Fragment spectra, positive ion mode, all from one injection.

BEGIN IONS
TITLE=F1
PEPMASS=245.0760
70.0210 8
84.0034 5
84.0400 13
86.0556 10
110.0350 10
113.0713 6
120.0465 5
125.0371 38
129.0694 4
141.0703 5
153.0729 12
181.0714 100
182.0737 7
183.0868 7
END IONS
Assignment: Small ions: 141.0703 C11H9+, 113.0713 C5H9N2O+, 110.0350 C4H4N3O+. It comes off at 0.5 min.

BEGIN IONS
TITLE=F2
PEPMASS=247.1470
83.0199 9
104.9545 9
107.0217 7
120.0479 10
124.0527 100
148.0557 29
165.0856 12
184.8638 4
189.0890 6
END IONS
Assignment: Tentative formulas, best first: C11H23N2O2S+, score 0.11. It comes off at 6.1 min.

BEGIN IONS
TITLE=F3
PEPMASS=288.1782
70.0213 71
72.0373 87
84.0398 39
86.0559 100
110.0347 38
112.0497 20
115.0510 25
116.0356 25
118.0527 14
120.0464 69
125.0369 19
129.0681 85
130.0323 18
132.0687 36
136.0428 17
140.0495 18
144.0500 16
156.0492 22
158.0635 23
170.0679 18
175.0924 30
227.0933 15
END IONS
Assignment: Small ions: 112.0497 C4H6N3O+, 110.0347 C4H4N3O+. It comes off at 2.3 min.

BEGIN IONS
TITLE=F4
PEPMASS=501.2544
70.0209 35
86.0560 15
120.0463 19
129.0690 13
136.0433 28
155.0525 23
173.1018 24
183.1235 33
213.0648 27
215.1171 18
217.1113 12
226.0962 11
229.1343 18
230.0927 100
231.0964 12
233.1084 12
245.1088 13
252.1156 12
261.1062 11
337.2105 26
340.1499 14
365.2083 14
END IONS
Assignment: Not annotated. It comes off at 3.2 min.

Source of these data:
Species: Paenibacillus
MS platform: impact HD
Material: bacterial culture extract
Medium: BHI
Treatment: coffee extract
Time: 96 h
Data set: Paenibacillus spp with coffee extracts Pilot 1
